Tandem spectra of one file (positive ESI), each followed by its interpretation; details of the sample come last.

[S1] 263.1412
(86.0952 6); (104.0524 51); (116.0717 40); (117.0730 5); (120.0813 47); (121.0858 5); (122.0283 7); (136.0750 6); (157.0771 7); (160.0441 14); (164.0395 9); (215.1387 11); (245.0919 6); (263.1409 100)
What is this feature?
Tentatively Leu-met, CSCCC(NC(=O)C(N)CC(C)C)C(=O)O or a related isomer (C11H22N2O3S, [M+H]+). Likely class: Carboxylic acids and derivatives. A better scan would help confirm this. tR 130 s.
Ranked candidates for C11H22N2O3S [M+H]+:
- Leu-met, CSCCC(NC(=O)C(N)CC(C)C)C(=O)O, p=0.20
- H-Ile-Met-OH, CCC(C)C(N)C(=O)NC(CCSC)C(=O)O, p=0.06
- something else, p=0.74
Peak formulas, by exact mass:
- 263.1409: C11H23N2O3S+ precursor
- 215.1387: C10H19N2O3+ (CH4S lost)
- 136.0750: C8H10NO+
- 120.0813: C8H10N+
- 104.0524: C4H10NS+

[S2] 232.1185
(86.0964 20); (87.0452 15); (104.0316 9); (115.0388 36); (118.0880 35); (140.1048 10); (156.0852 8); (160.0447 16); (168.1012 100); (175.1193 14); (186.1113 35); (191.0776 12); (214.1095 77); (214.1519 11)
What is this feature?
Composition C10H18NO5+; not identified further. tR 130 s.

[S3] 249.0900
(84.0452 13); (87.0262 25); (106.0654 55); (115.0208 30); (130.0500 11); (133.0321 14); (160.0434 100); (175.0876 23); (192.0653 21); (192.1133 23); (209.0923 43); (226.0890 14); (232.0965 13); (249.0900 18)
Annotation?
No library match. Formula: undetermined. By mass alone: 130.0500 C5H8NO3+, 106.0654 C7H8N+, 84.0452 C4H6NO+. tR 132 s.

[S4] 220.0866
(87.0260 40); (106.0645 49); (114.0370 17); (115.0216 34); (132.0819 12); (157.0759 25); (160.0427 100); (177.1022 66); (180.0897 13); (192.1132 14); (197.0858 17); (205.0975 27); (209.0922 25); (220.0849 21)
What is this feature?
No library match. Formula: undetermined. By mass alone: 106.0645 C7H8N+. tR 134 s.

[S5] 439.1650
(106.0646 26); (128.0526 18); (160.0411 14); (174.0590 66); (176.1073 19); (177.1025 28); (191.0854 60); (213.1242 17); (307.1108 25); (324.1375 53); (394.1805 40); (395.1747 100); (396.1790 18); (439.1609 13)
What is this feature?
Ion C19H27N4O6S+, likely [M+H]+ of C19H26N4O6S; structure open. tR 134 s.
Peak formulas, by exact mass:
- 439.1609: C19H27N4O6S+ precursor
- 395.1747: C18H27N4O4S+ (CO2 lost)
- 324.1375: C15H22N3O3S+
- 307.1108: C15H19N2O3S+
- 213.1242: C10H17N2O3+
- 177.1025: C10H13N2O+
- 176.1073: C11H14NO+
- 174.0590: C7H12NO2S+
- 128.0526: C6H10NS+
- 106.0646: C7H8N+

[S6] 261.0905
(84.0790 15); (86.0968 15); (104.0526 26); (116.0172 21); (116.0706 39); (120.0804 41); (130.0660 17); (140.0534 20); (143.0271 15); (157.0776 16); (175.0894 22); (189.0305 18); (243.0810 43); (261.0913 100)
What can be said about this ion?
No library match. Formula candidates: C10H17N2O4S+ (score 0.88, explains 74%). The first would be C10H16N2O4S as [M+H]+. If C10H17N2O4S+: fragment formulas: 243.0810 C10H15N2O3S+, 175.0894 C7H15N2OS+, 143.0271 C5H7N2OS+, 140.0534 C7H10NS+, 130.0660 C9H8N+, 120.0804 C8H10N+, 116.0706 C5H10NO2+, 116.0172 C4H6NOS+, 104.0526 C4H10NS+, 86.0968 C5H12N+. Mass differences fit H2O to 243.0810, C3H2O3 to 175.0894. tR 134 s.

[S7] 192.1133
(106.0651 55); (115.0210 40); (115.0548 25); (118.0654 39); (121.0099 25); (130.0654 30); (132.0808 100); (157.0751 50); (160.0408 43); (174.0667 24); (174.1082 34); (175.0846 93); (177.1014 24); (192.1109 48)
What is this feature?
Ion C10H14N3O+, likely [M+H]+ of C10H13N3O; structure open. tR 135 s.

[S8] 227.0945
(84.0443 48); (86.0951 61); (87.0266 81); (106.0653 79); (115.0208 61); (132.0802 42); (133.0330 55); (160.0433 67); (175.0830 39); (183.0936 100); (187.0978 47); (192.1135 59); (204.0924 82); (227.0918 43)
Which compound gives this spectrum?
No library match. Formula: undetermined. By mass alone: 132.0802 C9H10N+, 106.0653 C7H8N+, 84.0443 C4H6NO+. tR 135 s.

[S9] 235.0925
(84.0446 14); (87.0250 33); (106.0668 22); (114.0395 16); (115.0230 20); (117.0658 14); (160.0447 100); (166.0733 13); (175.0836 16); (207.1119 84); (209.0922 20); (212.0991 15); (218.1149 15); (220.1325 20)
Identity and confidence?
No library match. Formula: undetermined. By mass alone: 117.0658 C4H9N2O2+, 84.0446 C4H6NO+. tR 139 s.

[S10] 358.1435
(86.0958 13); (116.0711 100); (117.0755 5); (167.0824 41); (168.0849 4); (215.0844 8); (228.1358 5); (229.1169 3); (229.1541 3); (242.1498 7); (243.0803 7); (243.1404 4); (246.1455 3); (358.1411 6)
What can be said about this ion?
Ion C15H24N3O5S+, likely [M+H]+ of C15H23N3O5S; structure open. tR 140 s.
Ranked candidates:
- CSCCC(NC(=O)C1CCC(=O)N1)C(=O)N1CCCC1C(=O)O as [M+H]+ (in silico), p=0.21
- Glu-Met-Pro, CSCCC(NC(=O)C(N)CCC(=O)O)C(=O)N1CCCC1C(=O)O as [M+H-H2O]+, p=0.05
- something else, p=0.74
Peak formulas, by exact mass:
- 358.1411: C15H24N3O5S+ precursor
- 243.0803: C10H15N2O3S+
- 242.1498: C11H20N3O3+
- 215.0844: C9H15N2O2S+
- 167.0824: C8H11N2O2+
- 116.0711: C5H10NO2+
- 86.0958: C5H12N+

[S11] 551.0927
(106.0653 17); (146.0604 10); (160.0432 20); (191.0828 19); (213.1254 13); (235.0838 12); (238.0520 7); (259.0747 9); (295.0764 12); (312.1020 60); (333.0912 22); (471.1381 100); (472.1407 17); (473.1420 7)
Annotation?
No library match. Formula: undetermined. Mass differences fit SO3 to 471.1381. By mass alone: 106.0653 C7H8N+. tR 141 s.

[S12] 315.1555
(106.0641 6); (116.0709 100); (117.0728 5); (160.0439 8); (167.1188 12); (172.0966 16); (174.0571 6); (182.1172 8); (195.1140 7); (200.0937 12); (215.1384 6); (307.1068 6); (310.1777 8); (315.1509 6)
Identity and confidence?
Ion formula probably C14H23N2O6+. tR 141 s.
Peak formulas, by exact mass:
- 215.1384: C10H19N2O3+
- 200.0937: C12H12N2O+•
- 195.1140: C10H15N2O2+
- 182.1172: C10H16NO2+
- 172.0966: C8H14NO3+
- 167.1188: C9H15N2O+
- 116.0709: C5H10NO2+

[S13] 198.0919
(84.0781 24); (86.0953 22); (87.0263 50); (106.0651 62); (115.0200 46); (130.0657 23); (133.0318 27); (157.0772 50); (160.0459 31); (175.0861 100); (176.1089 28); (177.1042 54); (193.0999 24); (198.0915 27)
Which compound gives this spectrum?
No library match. Formula: undetermined. By mass alone: 130.0657 C9H8N+, 106.0651 C7H8N+. tR 142 s.

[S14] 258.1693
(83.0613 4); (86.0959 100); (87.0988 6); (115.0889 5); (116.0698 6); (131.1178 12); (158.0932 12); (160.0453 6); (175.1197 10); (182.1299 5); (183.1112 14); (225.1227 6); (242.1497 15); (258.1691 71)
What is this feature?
Ion formula probably C13H24NO4+. The call may need more than this one scan. tR 143 s.
Ranked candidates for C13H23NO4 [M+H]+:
- 4-oxo-4-(2,2,6,6-tetramethylpiperidin-4-yl)oxybutanoic acid, CC1(C)CC(OC(=O)CCC(=O)O)CC(C)(C)N1, p=0.26
- something else, p=0.74
Peak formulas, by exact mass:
- 258.1691: C13H24NO4+ precursor
- 116.0698: C5H10NO2+
- 86.0959: C5H12N+

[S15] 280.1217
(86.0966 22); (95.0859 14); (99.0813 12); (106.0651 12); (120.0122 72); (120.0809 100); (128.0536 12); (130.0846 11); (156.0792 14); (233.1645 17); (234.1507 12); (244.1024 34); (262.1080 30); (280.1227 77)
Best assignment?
Ion C11H22NO5S+, likely [M+H]+ of C11H21NO5S; structure open. A better scan would help confirm this. tR 143 s.
Ranked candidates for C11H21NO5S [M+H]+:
- CCCCCC(O)C(SCC(N)C(=O)O)C(=O)O (in silico), p=0.14
- something else, p=0.86
Peak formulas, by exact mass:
- 280.1227: C11H22NO5S+ precursor
- 128.0536: C6H10NS+
- 120.0809: C8H10N+
- 120.0122: C3H6NO2S+
- 106.0651: C7H8N+
- 99.0813: C6H11O+
- 95.0859: C7H11+
- 86.0966: C5H12N+

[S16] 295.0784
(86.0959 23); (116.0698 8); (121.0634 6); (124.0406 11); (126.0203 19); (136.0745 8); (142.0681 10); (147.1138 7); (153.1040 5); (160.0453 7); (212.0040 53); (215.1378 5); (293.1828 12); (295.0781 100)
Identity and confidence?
Ion formula probably C10H19N2O4S2+. The call may need more than this one scan. tR 143 s.
Ranked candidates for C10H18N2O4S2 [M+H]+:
- CCC(C)C1=NC(C(=O)NCCS(=O)(=O)O)CS1, p=0.21
- something else, p=0.79
Peak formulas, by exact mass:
- 295.0781: C10H19N2O4S2+ precursor
- 215.1378: C10H19N2O3+ (OS2 lost)
- 212.0040: C5H10NO4S2+ (C5H9N lost)
- 147.1138: C6H15N2O2+
- 142.0681: C7H12NS+
- 116.0698: C5H10NO2+
- 86.0959: C5H12N+

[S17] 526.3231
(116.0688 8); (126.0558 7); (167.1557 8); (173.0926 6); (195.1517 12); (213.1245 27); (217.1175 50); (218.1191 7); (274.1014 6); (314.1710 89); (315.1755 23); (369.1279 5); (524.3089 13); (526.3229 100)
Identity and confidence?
Ion formula probably C25H44N5O7+. tR 144 s.
Ranked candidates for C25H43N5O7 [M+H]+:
- CC(C)CC(N)C(=O)NC(C(=O)N1CCCC1C(=O)NC(C(=O)N1CCCC1C(=O)O)C(C)O)C(C)C (in silico), p=0.05
- CCC(C)C(NC(=O)C(CO)NC(=O)C(N)CC(C)C)C(=O)N1CCCC1C(=O)N1CCCC1C(=O)O, p=0.05
- something else, p=0.90
Peak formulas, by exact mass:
- 526.3229: C25H44N5O7+ precursor
- 314.1710: C14H24N3O5+
- 217.1175: C9H17N2O4+
- 213.1245: C10H17N2O3+
- 173.0926: C7H13N2O3+
- 126.0558: C6H8NO2+

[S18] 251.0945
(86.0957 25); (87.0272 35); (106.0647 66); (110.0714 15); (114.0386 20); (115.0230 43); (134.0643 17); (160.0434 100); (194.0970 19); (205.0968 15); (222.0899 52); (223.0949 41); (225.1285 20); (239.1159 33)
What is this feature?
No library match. Formula: undetermined. By mass alone: 106.0647 C7H8N+, 86.0957 C5H12N+. tR 145 s.

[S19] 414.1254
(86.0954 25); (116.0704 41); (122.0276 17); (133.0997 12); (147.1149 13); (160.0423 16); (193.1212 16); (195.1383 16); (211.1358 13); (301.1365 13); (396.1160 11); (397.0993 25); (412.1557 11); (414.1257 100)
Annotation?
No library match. Formula: undetermined. Mass differences fit NH3 to 397.0993, H2O to 396.1160. By mass alone: 116.0704 C5H10NO2+. tR 146 s.

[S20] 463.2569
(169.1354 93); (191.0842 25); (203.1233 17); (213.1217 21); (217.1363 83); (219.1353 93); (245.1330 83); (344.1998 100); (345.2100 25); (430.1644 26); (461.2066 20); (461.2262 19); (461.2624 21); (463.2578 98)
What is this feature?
Ion C20H39N4O6S+, likely [M+H]+ of C20H38N4O6S; structure open. A better scan would help confirm this. tR 147 s.
Peak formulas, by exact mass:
- 463.2578: C20H39N4O6S+ precursor
- 344.1998: C16H30N3O3S+
- 219.1353: C9H19N2O4+
- 217.1363: C10H21N2OS+
- 191.0842: C7H15N2O2S+

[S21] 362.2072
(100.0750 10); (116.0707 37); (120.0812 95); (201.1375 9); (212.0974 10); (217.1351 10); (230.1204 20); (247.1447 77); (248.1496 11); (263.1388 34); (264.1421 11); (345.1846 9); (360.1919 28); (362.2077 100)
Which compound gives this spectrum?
Tentatively Val-Phe-Pro, CC(C)C(N)C(=O)NC(Cc1ccccc1)C(=O)N1CCCC1C(=O)O or a related isomer (C19H27N3O4, [M+H]+). tR 152 s.
Peak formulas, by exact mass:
- 362.2077: C19H28N3O4+ precursor
- 263.1388: C14H19N2O3+ (C5H9NO lost)
- 247.1447: C14H19N2O2+
- 201.1375: C13H17N2+
- 120.0812: C8H10N+
- 116.0707: C5H10NO2+
- 100.0750: C5H10NO+

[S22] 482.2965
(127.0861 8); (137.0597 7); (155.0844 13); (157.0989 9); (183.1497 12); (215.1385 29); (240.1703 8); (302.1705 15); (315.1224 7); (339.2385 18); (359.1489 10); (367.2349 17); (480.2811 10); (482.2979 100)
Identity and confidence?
Ion C23H40N5O6+, likely [M+H]+ of C23H39N5O6; structure open. A better scan would help confirm this. tR 152 s.
Peak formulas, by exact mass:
- 482.2979: C23H40N5O6+ precursor
- 367.2349: C18H31N4O4+
- 339.2385: C17H31N4O3+
- 302.1705: C13H24N3O5+
- 240.1703: C12H22N3O2+
- 215.1385: C10H19N2O3+
- 183.1497: C10H19N2O+
- 137.0597: C8H9O2+
- 127.0861: C6H11N2O+

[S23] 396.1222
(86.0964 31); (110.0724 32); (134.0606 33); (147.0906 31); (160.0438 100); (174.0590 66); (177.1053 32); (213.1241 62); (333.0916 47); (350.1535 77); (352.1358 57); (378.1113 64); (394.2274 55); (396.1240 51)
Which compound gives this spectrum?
Ion C17H22N3O6S+, likely [M+H]+ of C17H21N3O6S; structure open. tR 153 s.
Peak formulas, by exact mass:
- 396.1240: C17H22N3O6S+ precursor
- 378.1113: C17H20N3O5S+ (H2O lost)
- 333.0916: C16H17N2O4S+ (CH5NO2 lost)
- 213.1241: C10H17N2O3+
- 177.1053: C7H17N2OS+
- 174.0590: C7H12NO2S+
- 134.0606: C8H8NO+
- 86.0964: C5H12N+

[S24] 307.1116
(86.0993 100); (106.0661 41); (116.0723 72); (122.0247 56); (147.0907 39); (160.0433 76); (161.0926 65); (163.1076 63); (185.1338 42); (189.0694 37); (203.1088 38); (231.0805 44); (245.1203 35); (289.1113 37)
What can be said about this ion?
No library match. Formula: undetermined. By mass alone: 163.1076 C6H15N2O3+, 106.0661 C7H8N+. tR 153 s.

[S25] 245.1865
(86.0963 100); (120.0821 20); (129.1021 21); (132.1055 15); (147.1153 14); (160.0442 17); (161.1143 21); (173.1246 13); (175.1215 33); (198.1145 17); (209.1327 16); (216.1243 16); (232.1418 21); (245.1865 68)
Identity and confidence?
Composition C12H25N2O3+; not identified further. A better scan would help confirm this. tR 153 s.

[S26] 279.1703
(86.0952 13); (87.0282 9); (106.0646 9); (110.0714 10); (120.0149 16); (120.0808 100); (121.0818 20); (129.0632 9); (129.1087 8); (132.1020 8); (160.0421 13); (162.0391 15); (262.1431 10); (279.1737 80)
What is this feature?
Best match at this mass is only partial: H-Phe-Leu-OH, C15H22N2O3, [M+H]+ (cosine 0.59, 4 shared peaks). Formula candidates: C15H23N2O3+ (score 0.64, explains 31%). The first would be C15H22N2O3 as [M+H]+. If C15H23N2O3+: assigned ions: 262.1431 C15H20NO3+, 132.1020 C6H14NO2+, 120.0808 C8H10N+, 106.0646 C7H8N+. tR 153 s.

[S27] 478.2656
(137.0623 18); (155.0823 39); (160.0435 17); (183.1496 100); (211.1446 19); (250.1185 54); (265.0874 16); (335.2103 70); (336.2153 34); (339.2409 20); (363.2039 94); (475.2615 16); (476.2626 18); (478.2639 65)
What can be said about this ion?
Ion C23H36N5O6+, likely [M+H]+ of C23H35N5O6; structure open. tR 154 s.
Peak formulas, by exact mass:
- 478.2639: C23H36N5O6+ precursor
- 363.2039: C18H27N4O4+
- 250.1185: C12H16N3O3+
- 211.1446: C11H19N2O2+
- 183.1496: C10H19N2O+
- 155.0823: C7H11N2O2+

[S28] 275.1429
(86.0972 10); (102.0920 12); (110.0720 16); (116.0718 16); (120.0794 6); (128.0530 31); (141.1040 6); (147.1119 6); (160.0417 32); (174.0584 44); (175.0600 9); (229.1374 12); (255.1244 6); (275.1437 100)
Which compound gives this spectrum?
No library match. Formula: undetermined. Mass differences fit CH2O2 to 229.1374. By mass alone: 102.0920 C5H12NO+, 86.0972 C5H12N+. tR 155 s.

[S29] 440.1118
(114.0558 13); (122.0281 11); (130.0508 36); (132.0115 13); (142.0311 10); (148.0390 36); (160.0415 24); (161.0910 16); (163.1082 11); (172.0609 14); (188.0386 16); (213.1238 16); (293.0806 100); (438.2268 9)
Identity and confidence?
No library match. Formula: undetermined. By mass alone: 130.0508 C5H8NO3+, 114.0558 C5H8NO2+. tR 155 s.

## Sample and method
Species: Mus musculus
Instrument: maXis
Preparation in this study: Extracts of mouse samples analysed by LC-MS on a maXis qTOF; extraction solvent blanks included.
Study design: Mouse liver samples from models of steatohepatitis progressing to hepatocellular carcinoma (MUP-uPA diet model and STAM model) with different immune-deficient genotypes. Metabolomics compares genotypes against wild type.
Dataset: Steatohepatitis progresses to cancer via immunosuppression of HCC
Tags: HCC, NAFLD, NASH
